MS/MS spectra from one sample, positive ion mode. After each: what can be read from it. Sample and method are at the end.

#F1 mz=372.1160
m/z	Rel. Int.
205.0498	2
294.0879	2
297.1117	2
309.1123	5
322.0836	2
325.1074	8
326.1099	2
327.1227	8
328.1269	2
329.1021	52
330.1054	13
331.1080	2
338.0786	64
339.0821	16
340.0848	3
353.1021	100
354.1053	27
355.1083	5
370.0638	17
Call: Best ion formula, uncertain: C20H19O7+. What was isolated is the M+1 isotope of that ion. Estimated probability 0.59. Retention time: 11.0 min.

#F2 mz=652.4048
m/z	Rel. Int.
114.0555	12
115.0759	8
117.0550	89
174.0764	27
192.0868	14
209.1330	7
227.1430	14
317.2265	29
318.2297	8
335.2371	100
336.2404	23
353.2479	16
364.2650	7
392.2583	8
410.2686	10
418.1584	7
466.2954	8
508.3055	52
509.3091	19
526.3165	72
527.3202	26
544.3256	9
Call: Candidate ion formulas, none certain: C35H58NO10+, score 0.60. If C35H58NO10+: fragments: 353.2479 C24H33O2+, 335.2371 C24H31O+, 317.2265 C24H29+, 227.1430 C16H19O+, 209.1330 C16H17+, 192.0868 C7H14NO5+, 174.0764 C7H12NO4+, 117.0550 C5H9O3+, 115.0759 C6H11O2+. Retention time: 11.0 min.

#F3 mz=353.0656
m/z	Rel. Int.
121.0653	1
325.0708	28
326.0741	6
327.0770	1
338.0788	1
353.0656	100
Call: Candidate ion formulas, none certain: C19H13O7+, score 0.49. Retention time: 11.0 min.

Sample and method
Source: Fusarium fujikuroi
Mass spectrometer: Q Exactive
Material: culture extract
Medium: low-nitrogen ICI medium (6 mM NH4NO3)
Treatment: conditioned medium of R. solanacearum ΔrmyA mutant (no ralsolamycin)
Title: Fusarium
Repository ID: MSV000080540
